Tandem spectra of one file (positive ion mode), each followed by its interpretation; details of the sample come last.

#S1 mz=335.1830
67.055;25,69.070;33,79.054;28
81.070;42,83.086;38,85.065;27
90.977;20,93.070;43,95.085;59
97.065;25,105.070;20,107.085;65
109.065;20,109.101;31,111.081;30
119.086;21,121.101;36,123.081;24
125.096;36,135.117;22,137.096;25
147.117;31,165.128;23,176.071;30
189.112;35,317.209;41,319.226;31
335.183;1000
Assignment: Best ion formula, uncertain: C17H28NaO5+. A better scan would help confirm this. Confidence 0.83. It comes off at 4.4 min.
Assigned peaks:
67.055: C5H7+
69.070: C5H9+
79.054: C6H7+
81.070: C6H9+
83.086: C6H11+
85.065: C5H9O+
93.070: C7H9+
95.085: C7H11+
97.065: C6H9O+
105.070: C8H9+
107.085: C8H11+
109.065: C7H9O+
109.101: C8H13+
111.081: C7H11O+
119.086: C9H11+
121.101: C9H13+
123.081: C8H11O+
125.096: C8H13O+
135.117: C10H15+
137.096: C9H13O+
147.117: C11H15+
165.128: C11H17O+
189.112: C9H17O4+
335.183: C17H28NaO5+ (precursor)

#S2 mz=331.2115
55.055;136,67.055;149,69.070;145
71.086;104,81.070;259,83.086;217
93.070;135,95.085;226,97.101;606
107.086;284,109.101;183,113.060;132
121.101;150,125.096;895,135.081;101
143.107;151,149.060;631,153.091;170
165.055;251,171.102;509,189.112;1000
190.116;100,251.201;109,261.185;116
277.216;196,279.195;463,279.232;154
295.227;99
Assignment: Likely formula C17H30O6 ([M+H]+, ion C17H31O6+). Confidence 0.72. It comes off at 4.4 min.
Assigned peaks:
55.055: C4H7+
67.055: C5H7+
69.070: C5H9+
71.086: C5H11+
81.070: C6H9+
83.086: C6H11+
93.070: C7H9+
95.085: C7H11+
97.101: C7H13+
107.086: C8H11+
109.101: C8H13+
113.060: C6H9O2+
121.101: C9H13+
125.096: C8H13O+
135.081: C9H11O+
143.107: C8H15O2+
149.060: C9H9O2+
153.091: C9H13O2+
165.055: C9H9O3+
171.102: C9H15O3+
189.112: C9H17O4+
251.201: C16H27O2+ (loss of CH4O4)

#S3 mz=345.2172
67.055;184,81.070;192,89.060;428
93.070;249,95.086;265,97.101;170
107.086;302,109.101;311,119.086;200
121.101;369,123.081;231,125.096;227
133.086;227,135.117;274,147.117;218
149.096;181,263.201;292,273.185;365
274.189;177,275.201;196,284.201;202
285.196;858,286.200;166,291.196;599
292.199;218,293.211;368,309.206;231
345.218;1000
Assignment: Likely formula C20H28N2O3 ([M+H]+, ion C20H29N2O3+). A better scan would help confirm this. Confidence 0.80. It comes off at 4.4 min.
Assigned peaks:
67.055: C5H7+
81.070: C6H9+
93.070: C7H9+
95.086: C7H11+
97.101: C7H13+
107.086: C8H11+
109.101: C8H13+
119.086: C9H11+
121.101: C9H13+
123.081: C8H11O+
125.096: C8H13O+
135.117: C10H15+
147.117: C11H15+
149.096: C10H13O+
263.201: C17H27O2+ (loss of C3H2N2O)
273.185: C18H25O2+ (loss of C2H4N2O)
275.201: C18H27O2+ (loss of C2H2N2O)
284.201: C19H26NO+ (loss of CH3NO2)
285.196: C18H25N2O+ (loss of C2H4O2)
291.196: C18H27O3+ (loss of C2H2N2)
345.218: C20H29N2O3+ (precursor)

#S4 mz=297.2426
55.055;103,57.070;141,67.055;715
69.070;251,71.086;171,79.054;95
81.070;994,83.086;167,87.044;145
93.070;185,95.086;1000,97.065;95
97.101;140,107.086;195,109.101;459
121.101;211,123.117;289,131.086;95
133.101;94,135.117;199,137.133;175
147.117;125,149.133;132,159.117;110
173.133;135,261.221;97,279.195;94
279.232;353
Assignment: A weak lead: FA 18:1;O2, C18H34O4, [M+H-H2O]+. Confidence 0.55. It comes off at 4.4 min.
Assigned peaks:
55.055: C4H7+
57.070: C4H9+
67.055: C5H7+
69.070: C5H9+
71.086: C5H11+
79.054: C6H7+
81.070: C6H9+
83.086: C6H11+
87.044: C4H7O2+
93.070: C7H9+
95.086: C7H11+
97.065: C6H9O+
97.101: C7H13+
107.086: C8H11+
109.101: C8H13+
121.101: C9H13+
123.117: C9H15+
131.086: C10H11+
133.101: C10H13+
135.117: C10H15+
137.133: C10H17+
147.117: C11H15+
149.133: C11H17+
159.117: C12H15+
261.221: C18H29O+ (loss of 2 H2O)
279.232: C18H31O2+ (loss of H2O)

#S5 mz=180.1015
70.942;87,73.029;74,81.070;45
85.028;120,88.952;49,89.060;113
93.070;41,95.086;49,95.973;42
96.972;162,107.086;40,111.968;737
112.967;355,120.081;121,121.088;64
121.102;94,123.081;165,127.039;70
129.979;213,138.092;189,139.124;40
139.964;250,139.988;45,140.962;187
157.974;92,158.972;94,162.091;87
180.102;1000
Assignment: Likely formula C10H13NO2 ([M+H]+, ion C10H14NO2+). Some main peaks are unassigned, so the spectrum may be mixed. It comes off at 4.4 min.

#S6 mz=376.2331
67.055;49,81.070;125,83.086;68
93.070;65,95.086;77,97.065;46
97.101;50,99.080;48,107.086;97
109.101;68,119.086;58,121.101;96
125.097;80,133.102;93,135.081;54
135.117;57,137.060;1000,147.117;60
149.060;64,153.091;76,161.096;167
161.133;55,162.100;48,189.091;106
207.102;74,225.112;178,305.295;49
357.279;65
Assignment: Best ion formula, uncertain: C18H34NO7+. A better scan would help confirm this. Confidence 0.78. It comes off at 4.5 min.
Assigned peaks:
67.055: C5H7+
81.070: C6H9+
83.086: C6H11+
93.070: C7H9+
95.086: C7H11+
97.065: C6H9O+
97.101: C7H13+
99.080: C6H11O+
107.086: C8H11+
109.101: C8H13+
119.086: C9H11+
121.101: C9H13+
125.097: C8H13O+
133.102: C10H13+
135.081: C9H11O+
135.117: C10H15+
137.060: C8H9O2+
147.117: C11H15+
149.060: C9H9O2+
153.091: C9H13O2+
161.096: C11H13O+
161.133: C12H17+
189.091: C12H13O2+

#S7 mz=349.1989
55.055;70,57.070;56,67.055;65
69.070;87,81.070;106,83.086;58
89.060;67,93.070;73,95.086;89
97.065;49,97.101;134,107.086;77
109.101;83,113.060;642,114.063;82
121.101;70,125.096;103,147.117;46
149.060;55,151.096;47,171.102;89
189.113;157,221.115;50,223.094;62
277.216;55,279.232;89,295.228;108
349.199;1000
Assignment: Likely formula C18H30O5 ([M+Na]+, ion C18H30NaO5+). Likely class: Fatty Acyls. Confidence 0.85. It comes off at 4.5 min.
Assigned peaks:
55.055: C4H7+
57.070: C4H9+
67.055: C5H7+
69.070: C5H9+
81.070: C6H9+
83.086: C6H11+
93.070: C7H9+
95.086: C7H11+
97.065: C6H9O+
97.101: C7H13+
107.086: C8H11+
109.101: C8H13+
113.060: C6H9O2+
121.101: C9H13+
125.096: C8H13O+
147.117: C11H15+
149.060: C9H9O2+
151.096: C6H15O4+
171.102: C9H15O3+
189.113: C9H17O4+
221.115: C11H18NaO3+
223.094: C10H16NaO4+
349.199: C18H30NaO5+ (precursor)

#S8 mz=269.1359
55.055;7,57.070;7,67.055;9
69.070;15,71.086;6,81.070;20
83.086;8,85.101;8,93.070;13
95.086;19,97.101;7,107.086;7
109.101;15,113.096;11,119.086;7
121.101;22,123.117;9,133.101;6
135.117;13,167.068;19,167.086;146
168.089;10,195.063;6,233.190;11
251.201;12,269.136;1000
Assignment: Best ion formula, uncertain: C12H22NaO5+. It comes off at 4.5 min.

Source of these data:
Sample origin: Homo sapiens
MS platform: Q Exactive
Study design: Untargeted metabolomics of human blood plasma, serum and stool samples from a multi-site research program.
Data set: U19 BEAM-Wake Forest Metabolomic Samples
